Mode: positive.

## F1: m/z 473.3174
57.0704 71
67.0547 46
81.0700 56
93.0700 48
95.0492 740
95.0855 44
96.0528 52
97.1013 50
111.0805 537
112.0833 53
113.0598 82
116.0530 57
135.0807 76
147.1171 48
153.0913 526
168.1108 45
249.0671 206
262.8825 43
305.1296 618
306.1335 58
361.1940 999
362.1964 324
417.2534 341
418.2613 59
Best ion formula, uncertain: C29H46O3P+. A better scan would help confirm this. RT = 336 s

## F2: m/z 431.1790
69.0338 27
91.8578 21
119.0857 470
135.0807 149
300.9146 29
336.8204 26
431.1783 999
Small ions: 135.0807 C9H11O+, 119.0857 C9H11+, 69.0338 C4H5O+. Ranked ion formulas (unconfirmed): C26H27N2O2S+ 0.17. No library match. RT = 339 s

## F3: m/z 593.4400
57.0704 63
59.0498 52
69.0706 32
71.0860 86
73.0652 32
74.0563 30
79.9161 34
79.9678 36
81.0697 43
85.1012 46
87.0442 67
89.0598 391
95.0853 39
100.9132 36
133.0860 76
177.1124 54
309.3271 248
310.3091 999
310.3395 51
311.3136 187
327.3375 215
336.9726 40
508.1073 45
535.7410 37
Small ions: 133.0860 C6H13O3+, 89.0598 C4H9O2+, 87.0442 C4H7O2+, 71.0860 C5H11+, 59.0498 C3H7O+, 57.0704 C4H9+. Commonly read as 89.0598 (polyethylene glycol unit), though other structures fit. No formula scored well. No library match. RT = 336 s

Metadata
Organism or sample type: Homo sapiens
Mass spectrometer: Q Exactive
Extract: ethanol-water (9:1)
Method: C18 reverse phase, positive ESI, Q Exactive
Material: oral cavity swab
Time: day 3
